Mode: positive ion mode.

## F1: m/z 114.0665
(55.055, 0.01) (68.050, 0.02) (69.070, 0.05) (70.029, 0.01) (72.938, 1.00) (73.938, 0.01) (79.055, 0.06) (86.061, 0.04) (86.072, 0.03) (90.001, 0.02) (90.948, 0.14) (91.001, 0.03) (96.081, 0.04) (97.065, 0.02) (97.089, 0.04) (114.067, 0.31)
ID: Ion formula probably C4H8N3O+.

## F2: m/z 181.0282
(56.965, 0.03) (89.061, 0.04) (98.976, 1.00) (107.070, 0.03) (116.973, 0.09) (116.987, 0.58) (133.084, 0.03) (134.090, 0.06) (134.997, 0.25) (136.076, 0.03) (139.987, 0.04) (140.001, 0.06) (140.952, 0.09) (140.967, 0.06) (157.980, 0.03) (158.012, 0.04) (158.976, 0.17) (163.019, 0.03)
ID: Reads as inorganic or metal-containing ion.

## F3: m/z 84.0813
(55.055, 0.13)[C4H7+ (CH3N lost)] (56.050, 0.47)[C3H6N+ (C2H4 lost)] (57.034, 0.03) (57.058, 0.19) (58.066, 0.02)[C3H8N+ (C2H2 lost)] (67.055, 0.05)[C5H7+ (NH3 lost)] (68.025, 0.03) (70.066, 0.14)[C4H8N+ (CH2 lost)] (71.074, 0.33) (72.028, 0.01) (73.088, 0.01) (82.066, 0.03) (84.082, 1.00)[precursor]
ID: Likely formula C5H9N ([M+H]+, ion C5H10N+).

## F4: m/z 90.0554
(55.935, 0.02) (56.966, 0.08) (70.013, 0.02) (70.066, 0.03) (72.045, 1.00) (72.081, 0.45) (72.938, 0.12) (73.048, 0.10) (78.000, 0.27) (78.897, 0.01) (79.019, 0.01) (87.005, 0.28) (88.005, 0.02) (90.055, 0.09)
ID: Likely formula C3H7NO2 ([M+H]+, ion C3H8NO2+).

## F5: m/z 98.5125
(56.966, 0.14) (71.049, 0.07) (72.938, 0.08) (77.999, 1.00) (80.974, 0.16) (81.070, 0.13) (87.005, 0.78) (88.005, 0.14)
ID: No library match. Formula: undetermined.

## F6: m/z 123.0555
(67.055, 0.01)[C5H7+ (CN2O lost)] (78.034, 0.01)[C5H4N+ (CH3NO lost)] (79.055, 0.01) (80.050, 0.11)[C5H6N+ (HNCO lost)] (81.071, 0.01) (94.074, 0.01) (95.050, 0.01) (95.080, 0.01) (95.086, 0.01) (96.045, 0.03)[C5H6NO+ (HCN lost)] (100.025, 0.01) (106.029, 0.01)[C6H4NO+ (NH3 lost)] (123.055, 1.00)[precursor]
ID: [M+H]+ of C6H6N2O, probably Nicotinamide, NC(=O)c1cccnc1.
Ranked candidates for C6H6N2O [M+H]+: 80% Nicotinamide, NC(=O)c1cccnc1; 20% something else

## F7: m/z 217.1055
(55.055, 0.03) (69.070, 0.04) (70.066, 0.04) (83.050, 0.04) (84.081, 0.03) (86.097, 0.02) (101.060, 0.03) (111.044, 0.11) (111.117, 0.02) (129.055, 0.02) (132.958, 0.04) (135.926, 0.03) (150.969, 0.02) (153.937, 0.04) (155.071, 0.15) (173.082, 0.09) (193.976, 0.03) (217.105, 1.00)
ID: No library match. Formula: undetermined. By mass alone: 173.082 C8H13O4+, 155.071 C8H11O3+, 129.055 C6H9O3+, 111.117 C8H15+, 111.044 C6H7O2+, 101.060 C5H9O2+, 86.097 C5H12N+, 84.081 C5H10N+, 70.066 C4H8N+, 55.055 C4H7+. Possible markers: 84.081 (lysine or pipecolate immonium), 70.066 (proline immonium).

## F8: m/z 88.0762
(55.055, 0.02) (60.045, 0.02) (60.081, 0.01) (70.066, 0.05)[C4H8N+ (H2O lost)] (72.045, 0.66)[C3H6NO+ (CH4 lost)] (72.081, 0.01) (88.076, 1.00)[precursor]
ID: Likely formula C4H9NO ([M+H]+, ion C4H10NO+).
Ranked candidates for C4H9NO [M+H]+: 34% Dimethylacetamide, CC(=O)N(C)C; 14% Butyramide, CCCC(N)=O; 11% Isobutyramide, CC(C)C(N)=O; 4% 3-aminobut-3-en-1-ol, C=C(N)CCO; 4% 3-iminobutan-1-ol, CC(=N)CCO; 33% something else

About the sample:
Species named by the depositors: Rattus norvegicus
Instrument: Thermo Q Exactive HF-X Orbitrap
Method: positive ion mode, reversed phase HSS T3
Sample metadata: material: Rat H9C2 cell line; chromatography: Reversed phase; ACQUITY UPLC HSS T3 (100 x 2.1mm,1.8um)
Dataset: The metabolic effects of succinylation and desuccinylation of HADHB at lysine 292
